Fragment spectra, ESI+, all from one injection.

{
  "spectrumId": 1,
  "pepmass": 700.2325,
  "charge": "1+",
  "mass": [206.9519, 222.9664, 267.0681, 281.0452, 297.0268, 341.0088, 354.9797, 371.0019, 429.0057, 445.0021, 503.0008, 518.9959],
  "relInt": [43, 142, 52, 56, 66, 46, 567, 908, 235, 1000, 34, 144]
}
Reads as siloxane background ion. A better scan would help confirm this. (p = 0.93). RT 18.1 min.

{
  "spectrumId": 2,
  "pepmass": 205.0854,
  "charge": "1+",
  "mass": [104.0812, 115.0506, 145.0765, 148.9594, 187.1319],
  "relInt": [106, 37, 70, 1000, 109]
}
Ion formula probably C12H13O3+. A better scan would help confirm this. Much of the strong signal is not assigned to this ion. RT 18.1 min.

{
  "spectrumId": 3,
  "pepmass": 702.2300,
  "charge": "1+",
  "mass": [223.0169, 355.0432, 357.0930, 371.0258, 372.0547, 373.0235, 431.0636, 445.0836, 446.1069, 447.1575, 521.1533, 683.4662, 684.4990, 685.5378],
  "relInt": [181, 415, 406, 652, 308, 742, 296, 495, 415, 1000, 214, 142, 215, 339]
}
Reads as siloxane background ion. A better scan would help confirm this. (p = 0.93). RT 18.1 min.

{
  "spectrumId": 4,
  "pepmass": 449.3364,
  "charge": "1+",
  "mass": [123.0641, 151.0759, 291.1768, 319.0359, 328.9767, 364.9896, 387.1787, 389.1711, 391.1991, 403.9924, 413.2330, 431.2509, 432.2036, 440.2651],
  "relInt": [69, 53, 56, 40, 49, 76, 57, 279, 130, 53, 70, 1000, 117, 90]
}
Ion formula probably C26H45N2O4+. A better scan would help confirm this. Much of the strong signal is not assigned to this ion. RT 18.3 min.

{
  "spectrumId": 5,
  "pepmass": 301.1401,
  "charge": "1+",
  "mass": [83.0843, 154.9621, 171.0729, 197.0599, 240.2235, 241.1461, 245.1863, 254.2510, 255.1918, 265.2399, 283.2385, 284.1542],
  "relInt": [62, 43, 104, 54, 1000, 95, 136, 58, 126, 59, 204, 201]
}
The ion is C16H22NaO4+. This ion alone may not settle the call. RT 18.3 min.

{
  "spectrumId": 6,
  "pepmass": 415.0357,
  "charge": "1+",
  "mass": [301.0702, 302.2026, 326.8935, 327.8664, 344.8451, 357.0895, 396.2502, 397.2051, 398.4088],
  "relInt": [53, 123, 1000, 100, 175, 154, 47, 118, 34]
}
Reads as inorganic or metal-containing ion. A better scan would help confirm this. (p = 0.78). RT 18.5 min.

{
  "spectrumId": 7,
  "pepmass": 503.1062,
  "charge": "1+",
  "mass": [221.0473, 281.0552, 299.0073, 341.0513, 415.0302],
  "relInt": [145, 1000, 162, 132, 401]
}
Reads as inorganic or metal-containing ion. A better scan would help confirm this. (p = 0.74). RT 18.5 min.

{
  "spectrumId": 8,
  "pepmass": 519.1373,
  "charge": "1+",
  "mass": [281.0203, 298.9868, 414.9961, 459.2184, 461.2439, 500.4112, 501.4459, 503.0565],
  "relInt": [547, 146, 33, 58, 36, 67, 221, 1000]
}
Reads as siloxane background ion. A better scan would help confirm this. (p = 0.93). RT 18.6 min.

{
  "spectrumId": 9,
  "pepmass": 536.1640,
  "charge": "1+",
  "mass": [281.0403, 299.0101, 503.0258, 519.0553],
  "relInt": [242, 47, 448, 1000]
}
Reads as siloxane background ion. A better scan would help confirm this. (p = 0.93). RT 18.6 min.

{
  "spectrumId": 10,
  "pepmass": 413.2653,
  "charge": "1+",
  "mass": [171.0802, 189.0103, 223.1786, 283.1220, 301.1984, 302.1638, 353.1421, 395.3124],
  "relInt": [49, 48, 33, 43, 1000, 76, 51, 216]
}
Ion formula probably C24H38NaO4+. This ion alone may not settle the call. RT 18.7 min.

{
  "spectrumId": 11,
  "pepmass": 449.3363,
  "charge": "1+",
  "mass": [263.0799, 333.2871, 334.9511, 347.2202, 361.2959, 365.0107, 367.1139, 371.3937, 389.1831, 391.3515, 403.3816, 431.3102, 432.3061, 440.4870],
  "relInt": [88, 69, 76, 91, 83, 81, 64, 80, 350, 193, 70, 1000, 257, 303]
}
Ion formula probably C26H45N2O4+. Much of the strong signal is not assigned to this ion. RT 18.7 min.

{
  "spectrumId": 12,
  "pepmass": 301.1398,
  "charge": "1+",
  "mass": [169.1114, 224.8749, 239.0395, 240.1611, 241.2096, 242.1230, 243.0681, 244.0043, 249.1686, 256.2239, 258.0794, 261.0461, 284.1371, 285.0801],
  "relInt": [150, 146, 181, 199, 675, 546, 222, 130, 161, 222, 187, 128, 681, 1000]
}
Unknown. RT 18.7 min.

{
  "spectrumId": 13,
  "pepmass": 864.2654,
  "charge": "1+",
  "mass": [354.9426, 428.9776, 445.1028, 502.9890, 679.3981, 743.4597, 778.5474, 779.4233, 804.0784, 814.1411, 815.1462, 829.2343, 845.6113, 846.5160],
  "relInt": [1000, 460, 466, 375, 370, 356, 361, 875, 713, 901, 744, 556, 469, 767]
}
Reads as siloxane background ion. A better scan would help confirm this. (p = 0.93). RT 18.9 min.

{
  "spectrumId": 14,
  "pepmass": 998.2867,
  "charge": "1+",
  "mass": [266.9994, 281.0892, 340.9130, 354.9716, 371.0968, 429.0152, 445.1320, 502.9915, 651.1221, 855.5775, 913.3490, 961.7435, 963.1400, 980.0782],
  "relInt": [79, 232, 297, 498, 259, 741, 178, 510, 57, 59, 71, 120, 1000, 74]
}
Reads as siloxane background ion. A better scan would help confirm this. (p = 0.92). RT 18.9 min.

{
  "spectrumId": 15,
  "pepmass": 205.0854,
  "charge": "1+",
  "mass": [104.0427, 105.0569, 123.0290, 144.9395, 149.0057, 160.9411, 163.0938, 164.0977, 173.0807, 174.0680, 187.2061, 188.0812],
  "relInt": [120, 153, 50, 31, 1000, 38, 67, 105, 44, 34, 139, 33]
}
Ion formula probably C12H13O3+. A better scan would help confirm this. Much of the strong signal is not assigned to this ion. RT 19.0 min.

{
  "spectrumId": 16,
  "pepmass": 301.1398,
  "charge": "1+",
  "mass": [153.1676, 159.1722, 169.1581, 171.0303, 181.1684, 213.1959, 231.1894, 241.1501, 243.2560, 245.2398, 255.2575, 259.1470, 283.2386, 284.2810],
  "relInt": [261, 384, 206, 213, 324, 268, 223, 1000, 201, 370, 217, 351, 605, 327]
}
The ion is C16H22NaO4+. This ion alone may not settle the call. RT 19.2 min.

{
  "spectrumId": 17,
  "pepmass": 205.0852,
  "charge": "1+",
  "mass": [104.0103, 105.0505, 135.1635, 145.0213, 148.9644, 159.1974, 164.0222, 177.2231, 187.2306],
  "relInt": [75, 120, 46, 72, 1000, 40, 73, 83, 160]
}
Ion formula probably C12H13O3+. A better scan would help confirm this. Much of the strong signal is not assigned to this ion. RT 19.4 min.

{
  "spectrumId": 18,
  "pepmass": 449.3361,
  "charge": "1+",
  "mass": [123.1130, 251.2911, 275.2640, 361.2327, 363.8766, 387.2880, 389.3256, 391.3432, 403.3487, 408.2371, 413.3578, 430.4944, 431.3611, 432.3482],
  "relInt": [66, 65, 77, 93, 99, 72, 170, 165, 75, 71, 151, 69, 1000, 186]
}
Ion formula probably C26H45N2O4+. A better scan would help confirm this. Much of the strong signal is not assigned to this ion. RT 19.6 min.

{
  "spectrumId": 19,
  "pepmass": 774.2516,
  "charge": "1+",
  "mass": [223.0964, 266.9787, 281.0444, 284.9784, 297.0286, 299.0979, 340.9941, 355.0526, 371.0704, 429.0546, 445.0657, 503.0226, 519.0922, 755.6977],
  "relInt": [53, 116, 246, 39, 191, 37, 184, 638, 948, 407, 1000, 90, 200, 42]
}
Reads as siloxane background ion. A better scan would help confirm this. (p = 0.93). RT 19.8 min.

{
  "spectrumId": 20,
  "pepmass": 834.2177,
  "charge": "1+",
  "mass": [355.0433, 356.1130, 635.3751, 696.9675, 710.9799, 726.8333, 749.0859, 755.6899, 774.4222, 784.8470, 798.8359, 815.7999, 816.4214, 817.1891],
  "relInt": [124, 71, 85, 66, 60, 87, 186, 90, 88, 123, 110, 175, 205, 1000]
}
Reads as siloxane background ion. A better scan would help confirm this. (p = 0.93). RT 19.8 min.

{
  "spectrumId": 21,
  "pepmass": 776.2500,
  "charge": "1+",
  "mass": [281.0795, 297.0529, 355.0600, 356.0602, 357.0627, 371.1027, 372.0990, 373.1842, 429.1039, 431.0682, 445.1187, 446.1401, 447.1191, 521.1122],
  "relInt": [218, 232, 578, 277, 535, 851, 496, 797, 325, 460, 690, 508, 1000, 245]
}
Reads as siloxane background ion. A better scan would help confirm this. (p = 0.93). RT 19.8 min.

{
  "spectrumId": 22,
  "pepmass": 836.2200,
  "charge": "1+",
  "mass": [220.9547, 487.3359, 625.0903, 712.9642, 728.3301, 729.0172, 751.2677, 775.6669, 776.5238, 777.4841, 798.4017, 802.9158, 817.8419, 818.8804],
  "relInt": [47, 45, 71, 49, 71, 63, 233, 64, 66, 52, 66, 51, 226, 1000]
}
Reads as siloxane background ion. A better scan would help confirm this. (p = 0.90). RT 19.8 min.

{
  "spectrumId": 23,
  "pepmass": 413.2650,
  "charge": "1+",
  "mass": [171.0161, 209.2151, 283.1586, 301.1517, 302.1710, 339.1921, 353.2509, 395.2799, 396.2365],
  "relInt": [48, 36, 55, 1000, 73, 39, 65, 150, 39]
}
Ion formula probably C24H38NaO4+. A better scan would help confirm this. RT 19.9 min.

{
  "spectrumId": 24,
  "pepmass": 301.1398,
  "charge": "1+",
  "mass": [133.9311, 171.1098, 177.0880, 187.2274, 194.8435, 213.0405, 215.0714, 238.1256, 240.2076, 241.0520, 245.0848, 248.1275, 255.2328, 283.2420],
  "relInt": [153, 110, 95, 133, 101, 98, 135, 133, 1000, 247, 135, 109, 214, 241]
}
The ion is C16H22NaO4+. This ion alone may not settle the call. RT 20.0 min.

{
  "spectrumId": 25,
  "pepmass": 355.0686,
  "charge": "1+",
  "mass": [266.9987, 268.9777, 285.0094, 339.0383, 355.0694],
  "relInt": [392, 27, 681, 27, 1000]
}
Reads as siloxane background ion. (p = 0.95). RT 20.2 min.

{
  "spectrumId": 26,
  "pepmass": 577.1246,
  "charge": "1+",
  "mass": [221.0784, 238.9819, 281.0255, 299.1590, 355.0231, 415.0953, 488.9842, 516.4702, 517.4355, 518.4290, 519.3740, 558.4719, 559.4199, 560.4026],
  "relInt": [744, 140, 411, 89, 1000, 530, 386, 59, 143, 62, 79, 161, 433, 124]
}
Reads as siloxane background ion. A better scan would help confirm this. (p = 0.93). RT 20.2 min.

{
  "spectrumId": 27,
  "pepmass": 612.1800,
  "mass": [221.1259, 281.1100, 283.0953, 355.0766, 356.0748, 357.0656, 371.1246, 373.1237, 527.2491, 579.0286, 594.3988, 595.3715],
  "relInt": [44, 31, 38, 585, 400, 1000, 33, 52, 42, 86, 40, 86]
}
Reads as siloxane background ion. A better scan would help confirm this. (p = 0.93). RT 20.6 min.

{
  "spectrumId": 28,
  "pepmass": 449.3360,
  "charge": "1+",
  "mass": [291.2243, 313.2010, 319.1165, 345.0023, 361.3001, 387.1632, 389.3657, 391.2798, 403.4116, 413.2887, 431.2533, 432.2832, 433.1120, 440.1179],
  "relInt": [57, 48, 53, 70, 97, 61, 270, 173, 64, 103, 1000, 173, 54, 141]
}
Ion formula probably C26H45N2O4+. A better scan would help confirm this. Much of the strong signal is not assigned to this ion. RT 20.6 min.

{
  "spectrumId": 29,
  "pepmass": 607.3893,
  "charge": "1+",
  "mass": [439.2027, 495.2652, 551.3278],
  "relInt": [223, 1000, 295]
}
Ion C38H56O4P+, likely [M+H]+ of C38H55O4P; structure open. (p = 0.88). RT 21.0 min.
Peaks:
551.3278 C34H48O4P+ (C4H8 lost)
495.2652 C30H40O4P+
439.2027 C26H32O4P+
Candidates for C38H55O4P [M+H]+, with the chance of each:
CC(C)(C)c1ccc(OP(=O)(Oc2ccc(C(C)(C)C)cc2C(C)(C)C)Oc2ccc(C(C)(C)C)cc2C(C)(C)C)cc1 (in silico), p=0.16
(2-tert-butylphenyl) bis(2,4-ditert-butylphenyl) phosphate, CC(C)(C)c1ccc(OP(=O)(Oc2ccccc2C(C)(C)C)Oc2ccc(C(C)(C)C)cc2C(C)(C)C)c(C(C)(C)C)c1, p=0.04
other, p=0.80

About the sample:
Acquired on: LTQ Velos ETD
Run type: blank
Method: LC-MS/MS lipidomics positive mode
Data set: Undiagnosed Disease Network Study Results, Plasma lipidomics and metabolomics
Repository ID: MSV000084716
